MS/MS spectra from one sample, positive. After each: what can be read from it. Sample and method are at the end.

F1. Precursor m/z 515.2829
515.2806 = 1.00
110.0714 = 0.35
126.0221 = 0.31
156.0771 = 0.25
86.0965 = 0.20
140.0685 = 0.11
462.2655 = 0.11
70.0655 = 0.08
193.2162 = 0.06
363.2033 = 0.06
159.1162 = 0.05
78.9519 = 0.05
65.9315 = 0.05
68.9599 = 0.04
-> By mass alone: 159.1162 C12H15+, 86.0965 C5H12N+, 70.0655 C4H8N+. Formula: undetermined. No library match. RT 242 s.

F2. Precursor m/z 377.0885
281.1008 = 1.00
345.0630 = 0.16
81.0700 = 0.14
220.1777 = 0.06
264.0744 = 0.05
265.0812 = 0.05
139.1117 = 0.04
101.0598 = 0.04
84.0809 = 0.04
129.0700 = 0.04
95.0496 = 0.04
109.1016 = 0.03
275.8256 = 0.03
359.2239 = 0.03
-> Likely formula C14H18N4O5S ([M+Na]+, ion C14H18N4NaO5S+). Another ion of the same compound would help confirm this. RT 243 s.
Peaks: 345.0630: C13H14N4NaO4S+ loss of CH4O; 281.1008: C13H14N4NaO2+ loss of CH4O3S; 139.1117: C9H15O+; 101.0598: C5H9O2+; 81.0700: C6H9+

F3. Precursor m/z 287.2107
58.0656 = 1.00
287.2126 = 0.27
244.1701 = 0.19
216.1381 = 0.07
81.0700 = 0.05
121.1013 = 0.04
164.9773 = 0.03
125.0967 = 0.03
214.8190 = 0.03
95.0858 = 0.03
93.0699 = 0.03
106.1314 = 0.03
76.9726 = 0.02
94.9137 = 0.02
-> Tentative formulas, best first: C18H27N2O+ 0.76. The first would be C18H26N2O as [M+H]+. Under C18H27N2O+: main product ions: 244.1701 C16H22NO+, 216.1381 C14H18NO+, 81.0700 C6H9+, 58.0656 C3H8N+. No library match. RT 243 s.

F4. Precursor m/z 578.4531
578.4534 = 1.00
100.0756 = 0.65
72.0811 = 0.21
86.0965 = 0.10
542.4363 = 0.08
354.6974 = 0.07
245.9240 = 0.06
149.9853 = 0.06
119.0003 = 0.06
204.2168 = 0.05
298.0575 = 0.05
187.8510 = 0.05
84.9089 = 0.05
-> Likely formula C33H59N3O5 ([M+H]+, ion C33H60N3O5+). Likely class: Steroids and steroid derivatives. A better scan would help confirm this. RT 245 s.
Structure candidates for C33H59N3O5 [M+H]+, most likely first: N-acetyl-spermidine-CA, CC(=O)NCCCCNCCCNC(=O)CCC(C)C1CCC2C3C(O)CC4CC(O)CCC4(C)C3CC(O)C12C, p=0.10; CC(=O)NCCCNCCCCNC(=O)CCC(C)C1CCC2C3C(O)CC4CC(O)CCC4(C)C3CC(O)C12C (in silico), p=0.08; CC(=O)NCCCCNCCCNC(=O)CCC(C)C1CCC2C3C(O)C(O)C4CC(O)CCC4(C)C3CCC12C, p=0.08; something else, p=0.74
Peaks: 578.4534: C33H60N3O5+ (precursor); 100.0756: C5H10NO+; 86.0965: C5H12N+; 72.0811: C4H10N+

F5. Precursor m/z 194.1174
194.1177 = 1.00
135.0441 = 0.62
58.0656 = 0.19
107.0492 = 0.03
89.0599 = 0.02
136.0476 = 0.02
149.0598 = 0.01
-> [M]+ of C11H16NO2; best candidate, uncertain: (4-carboxyphenyl)methyl-trimethylazanium, C[N+](C)(C)Cc1ccc(C(=O)O)cc1. RT 246 s.
Structure candidates for C11H16NO2 [M]+, most likely first: (4-carboxyphenyl)methyl-trimethylazanium, C[N+](C)(C)Cc1ccc(C(=O)O)cc1, p=0.58; (3-carboxyphenyl)methyl-trimethylazanium, C[N+](C)(C)Cc1cccc(C(=O)O)c1, p=0.06; something else, p=0.36
Peaks: 194.1177: C11H16NO2+ (precursor); 135.0441: C8H7O2+ loss of C3H9N; 107.0492: C7H7O+ loss of C4H9NO; 58.0656: C3H8N+

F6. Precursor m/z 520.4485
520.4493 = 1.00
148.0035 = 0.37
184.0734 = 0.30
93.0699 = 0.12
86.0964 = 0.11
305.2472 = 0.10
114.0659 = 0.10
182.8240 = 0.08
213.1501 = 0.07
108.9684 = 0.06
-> Tentative formulas, best first: C29H63NO4P+ 0.77. The first would be C29H62NO4P as [M+H]+. Under C29H63NO4P+: fragment formulas: 184.0734 C5H15NO4P+, 108.9684 CH2O4P+, 93.0699 C7H9+, 86.0964 C5H12N+. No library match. RT 247 s.

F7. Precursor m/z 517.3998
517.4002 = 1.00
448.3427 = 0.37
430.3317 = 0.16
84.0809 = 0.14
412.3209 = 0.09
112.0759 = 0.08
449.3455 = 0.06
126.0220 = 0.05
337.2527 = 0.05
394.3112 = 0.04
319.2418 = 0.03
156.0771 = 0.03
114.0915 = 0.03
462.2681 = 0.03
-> By mass alone: 84.0809 C5H10N+. Formula: undetermined. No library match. RT 247 s.

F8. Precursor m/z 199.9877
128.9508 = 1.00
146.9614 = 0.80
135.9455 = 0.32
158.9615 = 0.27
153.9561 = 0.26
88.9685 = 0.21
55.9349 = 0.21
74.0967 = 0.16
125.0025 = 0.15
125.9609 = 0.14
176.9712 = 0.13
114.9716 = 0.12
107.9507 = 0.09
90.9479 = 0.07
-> Likely inorganic or metal-containing ion. RT 248 s.

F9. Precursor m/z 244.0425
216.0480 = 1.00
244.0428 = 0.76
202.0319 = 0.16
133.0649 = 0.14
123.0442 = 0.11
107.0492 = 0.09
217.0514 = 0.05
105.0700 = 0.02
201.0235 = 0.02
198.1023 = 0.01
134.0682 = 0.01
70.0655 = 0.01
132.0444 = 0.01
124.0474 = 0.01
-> Tentative composition C13H10NO2S+. RT 249 s.
Peaks: 244.0428: C13H10NO2S+ (precursor); 216.0480: C12H10NOS+ loss of CO; 202.0319: C11H8NOS+ loss of C2H2O; 123.0442: C7H7O2+; 107.0492: C7H7O+

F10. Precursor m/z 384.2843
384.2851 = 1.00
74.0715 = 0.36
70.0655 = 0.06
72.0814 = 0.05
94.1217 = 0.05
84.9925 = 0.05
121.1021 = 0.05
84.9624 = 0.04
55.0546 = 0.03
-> Tentative composition C20H38N3O4+. A better scan would help confirm this. RT 251 s.
Peaks: 384.2851: C20H38N3O4+ (precursor); 121.1021: C9H13+; 84.9925: C3HO3+; 72.0814: C4H10N+; 70.0655: C4H8N+; 55.0546: C4H7+

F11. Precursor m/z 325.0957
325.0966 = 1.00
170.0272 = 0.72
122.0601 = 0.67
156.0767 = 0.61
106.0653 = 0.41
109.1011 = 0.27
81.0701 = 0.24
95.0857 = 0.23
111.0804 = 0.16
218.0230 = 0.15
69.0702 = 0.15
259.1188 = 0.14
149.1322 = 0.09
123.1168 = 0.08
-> Likely formula C13H16N4O4S ([M+H]+, ion C13H17N4O4S+). Likely class: Benzene and substituted derivatives. A better scan would help confirm this. RT 252 s.
Structure candidates for C13H16N4O4S [M+H]+, most likely first: CNc1ccc(S(=O)(=O)Nc2cc(OC)nc(OC)n2)cc1 (in silico), p=0.12; something else, p=0.88
Peaks: 325.0966: C13H17N4O4S+ (precursor); 259.1188: C13H15N4O2+ loss of H2O2S; 218.0230: C6H8N3O4S+; 170.0272: C7H8NO2S+; 156.0767: C6H10N3O2+; 149.1322: C11H17+; 123.1168: C9H15+; 122.0601: C7H8NO+; 111.0804: C7H11O+; 109.1011: C8H13+; 106.0653: C7H8N+; 95.0857: C7H11+; 81.0701: C6H9+; 69.0702: C5H9+

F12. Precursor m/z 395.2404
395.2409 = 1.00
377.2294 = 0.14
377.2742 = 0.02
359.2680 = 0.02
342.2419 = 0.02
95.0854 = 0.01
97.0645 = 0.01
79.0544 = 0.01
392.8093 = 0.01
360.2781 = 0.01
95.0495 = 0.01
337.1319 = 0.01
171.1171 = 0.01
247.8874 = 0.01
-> Tentative composition C20H36NaO6+. RT 252 s.
Peaks: 395.2409: C20H36NaO6+ (precursor); 377.2294: C20H34NaO5+ loss of H2O; 171.1171: C13H15+; 97.0645: C6H9O+; 95.0854: C7H11+; 95.0495: C6H7O+; 79.0544: C6H7+

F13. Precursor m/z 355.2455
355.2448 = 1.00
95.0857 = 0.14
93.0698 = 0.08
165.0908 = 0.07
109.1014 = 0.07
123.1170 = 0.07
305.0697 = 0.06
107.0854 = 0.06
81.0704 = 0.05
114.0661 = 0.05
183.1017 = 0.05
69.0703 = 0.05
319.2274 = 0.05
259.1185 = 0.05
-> By mass alone: 123.1170 C9H15+, 114.0661 C4H8N3O+, 109.1014 C8H13+, 107.0854 C8H11+, 95.0857 C7H11+, 93.0698 C7H9+, 81.0704 C6H9+, 69.0703 C5H9+. Formula: undetermined. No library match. RT 253 s.

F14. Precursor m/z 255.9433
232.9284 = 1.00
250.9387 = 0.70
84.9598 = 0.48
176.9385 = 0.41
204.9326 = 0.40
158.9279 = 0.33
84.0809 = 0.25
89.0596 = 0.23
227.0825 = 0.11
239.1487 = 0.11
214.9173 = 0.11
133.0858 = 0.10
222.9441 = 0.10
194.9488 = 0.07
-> Likely inorganic or metal-containing ion. RT 254 s.

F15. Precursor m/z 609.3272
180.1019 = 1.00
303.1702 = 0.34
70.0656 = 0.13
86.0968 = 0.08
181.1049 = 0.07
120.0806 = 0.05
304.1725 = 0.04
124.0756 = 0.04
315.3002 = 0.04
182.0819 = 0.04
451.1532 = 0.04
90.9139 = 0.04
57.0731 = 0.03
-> Likely formula C33H44N4O7 ([M+H]+, ion C33H45N4O7+). Likely class: Tetrapyrroles and derivatives. RT 254 s.
Structure candidates for C33H44N4O7 [M+H]+, most likely first: CCC1=C(C)C(Cc2[nH]c(Cc3[nH]c(CC4NC(=O)C(C)=C4CCO)c(C)c3CCC(=O)O)c(CCC(=O)O)c2C)NC1=O, p=0.30; CC=C1C(=O)NC(Cc2[nH]c(Cc3[nH]c(=CC4NC(=O)C(C)C4CC)c(=CO)c3CCC(=O)O)c(CCC(=O)O)c2C)C1C, p=0.04; CCC1C(=O)NC(Cc2[nH]c(Cc3[nH]c(C=C4NC(=O)C(C)C4CC)c(C)c3CCC(=O)O)c(CCC(=O)O)c2C)C1=CO, p=0.04; something else, p=0.62
Peaks: 303.1702: C17H23N2O3+; 180.1019: C10H14NO2+; 124.0756: C7H10NO+; 120.0806: C8H10N+; 86.0968: C5H12N+; 70.0656: C4H8N+

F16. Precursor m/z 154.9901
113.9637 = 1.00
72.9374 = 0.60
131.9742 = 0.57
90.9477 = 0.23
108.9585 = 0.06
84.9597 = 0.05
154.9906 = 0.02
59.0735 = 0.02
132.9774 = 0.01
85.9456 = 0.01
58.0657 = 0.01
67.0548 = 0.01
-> Likely inorganic or metal-containing ion. RT 255 s.

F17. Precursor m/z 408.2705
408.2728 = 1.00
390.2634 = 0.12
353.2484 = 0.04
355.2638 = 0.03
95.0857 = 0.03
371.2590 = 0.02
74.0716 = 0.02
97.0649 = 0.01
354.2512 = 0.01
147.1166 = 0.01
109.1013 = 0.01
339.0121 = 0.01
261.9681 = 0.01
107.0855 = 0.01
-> By mass alone: 147.1166 C11H15+, 109.1013 C8H13+, 107.0855 C8H11+, 95.0857 C7H11+, 74.0716 C2H8N3+. Formula: undetermined. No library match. RT 255 s.

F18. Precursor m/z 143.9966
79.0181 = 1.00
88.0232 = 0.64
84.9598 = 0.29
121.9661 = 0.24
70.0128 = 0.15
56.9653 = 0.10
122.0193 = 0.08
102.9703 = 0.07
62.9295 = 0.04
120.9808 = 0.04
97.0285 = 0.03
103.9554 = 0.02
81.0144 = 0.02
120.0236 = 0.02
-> Likely inorganic or metal-containing ion. A better scan would help confirm this. RT 256 s.

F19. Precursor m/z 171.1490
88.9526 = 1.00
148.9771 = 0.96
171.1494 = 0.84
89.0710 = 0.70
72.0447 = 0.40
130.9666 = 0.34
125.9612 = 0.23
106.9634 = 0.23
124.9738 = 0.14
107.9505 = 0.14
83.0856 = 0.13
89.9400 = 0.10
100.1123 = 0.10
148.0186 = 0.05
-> Likely formula C9H18N2O ([M+H]+, ion C9H19N2O+). Much of the strong signal is not assigned to this ion. RT 256 s.

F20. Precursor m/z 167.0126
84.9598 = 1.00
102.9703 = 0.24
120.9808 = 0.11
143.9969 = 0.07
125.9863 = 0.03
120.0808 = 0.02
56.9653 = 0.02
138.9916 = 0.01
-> Likely inorganic or metal-containing ion. RT 257 s.

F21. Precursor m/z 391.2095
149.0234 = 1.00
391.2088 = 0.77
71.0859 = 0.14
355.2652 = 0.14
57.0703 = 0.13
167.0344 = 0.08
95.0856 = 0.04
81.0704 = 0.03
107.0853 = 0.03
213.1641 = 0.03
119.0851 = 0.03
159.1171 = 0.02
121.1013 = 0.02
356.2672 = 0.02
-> Likely formula C20H32O6 ([M+Na]+, ion C20H32NaO6+). A better scan would help confirm this. RT 257 s.
Peaks: 391.2088: C20H32NaO6+ (precursor); 167.0344: C8H7O4+; 149.0234: C8H5O3+; 95.0856: C7H11+; 71.0859: C5H11+; 57.0703: C4H9+

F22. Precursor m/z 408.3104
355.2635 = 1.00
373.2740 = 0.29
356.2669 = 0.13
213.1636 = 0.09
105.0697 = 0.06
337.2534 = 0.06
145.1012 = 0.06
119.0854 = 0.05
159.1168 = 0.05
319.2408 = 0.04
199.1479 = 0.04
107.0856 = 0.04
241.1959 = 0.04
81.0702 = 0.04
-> Tentatively 7alpha-hydroxy-3-oxo-5beta-cholan-24-oate, CC(CCC(=O)O)C1CCC2C3C(O)CC4CC(=O)CCC4(C)C3CCC12C or a related isomer (C24H38O4, [M+NH4]+). RT 258 s.
Structure candidates for C24H38O4 [M+NH4]+, most likely first: Apocholic acid, CC(CCC(=O)O)C1CCC2=C3CCC4CC(O)CCC4(C)C3CC(O)C21C, p=0.30; 7alpha-hydroxy-3-oxo-5beta-cholan-24-oate, CC(CCC(=O)O)C1CCC2C3C(O)CC4CC(=O)CCC4(C)C3CCC12C, p=0.12; something else, p=0.58
Peaks: 373.2740: C24H37O3+ loss of H2O + NH3; 355.2635: C24H35O2+ loss of 2 H2O + NH3; 337.2534: C24H33O+ loss of H9NO3; 319.2408: C24H31+ loss of H11NO4; 213.1636: C16H21+; 199.1479: C15H19+; 159.1168: C12H15+; 145.1012: C11H13+; 119.0854: C9H11+; 107.0856: C8H11+; 105.0697: C8H9+; 81.0702: C6H9+

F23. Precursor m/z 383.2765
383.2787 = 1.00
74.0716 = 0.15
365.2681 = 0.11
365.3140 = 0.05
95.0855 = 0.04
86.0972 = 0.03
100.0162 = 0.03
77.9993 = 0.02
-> By mass alone: 95.0855 C7H11+, 86.0972 C5H12N+, 74.0716 C2H8N3+. Formula: undetermined. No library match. RT 259 s.

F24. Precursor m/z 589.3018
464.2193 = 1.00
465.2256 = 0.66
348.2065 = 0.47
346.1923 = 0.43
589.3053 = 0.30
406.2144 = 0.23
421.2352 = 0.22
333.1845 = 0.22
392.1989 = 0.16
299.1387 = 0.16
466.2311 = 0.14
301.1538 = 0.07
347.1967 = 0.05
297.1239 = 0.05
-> Likely formula C33H40N4O6 ([M+H]+, ion C33H41N4O6+). RT 259 s.
Structure candidates for C33H40N4O6 [M+H]+, most likely first: CC=C1C(=CC2=NC(=Cc3[nH]c(CC4NC(=O)C(CC)=C4C)c(C)c3CCC(=O)O)C(CCC(=O)O)=C2C)NC(=O)C1C (in silico), p=0.10; something else, p=0.90
Peaks: 589.3053: C33H41N4O6+ (precursor); 465.2256: C28H33O6+; 464.2193: C26H30N3O5+; 348.2065: C22H26N3O+; 346.1923: C22H24N3O+; 333.1845: C23H25O2+; 301.1538: C17H21N2O3+; 299.1387: C17H19N2O3+; 297.1239: C17H17N2O3+

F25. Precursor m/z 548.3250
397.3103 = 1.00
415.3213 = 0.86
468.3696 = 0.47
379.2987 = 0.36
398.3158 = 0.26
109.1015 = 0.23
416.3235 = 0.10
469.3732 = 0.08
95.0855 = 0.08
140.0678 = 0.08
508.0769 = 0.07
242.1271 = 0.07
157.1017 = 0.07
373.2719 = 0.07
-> Ion formula C27H50NO8S+; adduct and structure open. RT 260 s.

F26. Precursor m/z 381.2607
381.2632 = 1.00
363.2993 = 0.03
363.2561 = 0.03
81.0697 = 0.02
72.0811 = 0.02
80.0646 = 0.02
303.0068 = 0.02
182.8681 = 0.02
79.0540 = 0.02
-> Tentative composition C20H38NaO5+. Another ion of the same compound would help confirm this. RT 261 s.

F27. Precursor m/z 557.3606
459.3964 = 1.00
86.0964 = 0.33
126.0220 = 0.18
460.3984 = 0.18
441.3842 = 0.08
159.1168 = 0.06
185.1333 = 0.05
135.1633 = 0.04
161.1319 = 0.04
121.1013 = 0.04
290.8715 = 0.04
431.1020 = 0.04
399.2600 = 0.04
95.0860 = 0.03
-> By mass alone: 159.1168 C12H15+, 86.0964 C5H12N+. Formula: undetermined. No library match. RT 261 s.

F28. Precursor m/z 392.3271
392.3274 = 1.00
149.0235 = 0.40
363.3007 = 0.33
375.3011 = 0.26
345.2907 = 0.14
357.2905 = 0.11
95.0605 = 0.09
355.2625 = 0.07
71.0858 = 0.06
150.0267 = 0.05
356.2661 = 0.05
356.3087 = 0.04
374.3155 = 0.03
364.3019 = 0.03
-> Tentative composition C23H42N3O2+. RT 262 s.
Peaks: 392.3274: C23H42N3O2+ (precursor); 375.3011: C23H39N2O2+ loss of NH3; 374.3155: C23H40N3O+ loss of H2O; 363.3007: C22H39N2O2+ loss of CH3N; 357.2905: C23H37N2O+ loss of H2O + NH3; 345.2907: C22H37N2O+ loss of CH5NO; 95.0605: C5H7N2+; 71.0858: C5H11+

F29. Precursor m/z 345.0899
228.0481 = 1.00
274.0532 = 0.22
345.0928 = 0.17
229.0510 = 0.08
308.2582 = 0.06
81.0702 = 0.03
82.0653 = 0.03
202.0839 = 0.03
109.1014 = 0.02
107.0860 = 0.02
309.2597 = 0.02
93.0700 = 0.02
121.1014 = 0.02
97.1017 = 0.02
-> Likely formula C17H16N2O4S ([M+H]+, ion C17H17N2O4S+). A better scan would help confirm this. RT 262 s.
Peaks: 345.0928: C17H17N2O4S+ (precursor); 274.0532: C14H12NO3S+ loss of C3H5NO; 228.0481: C13H10NOS+
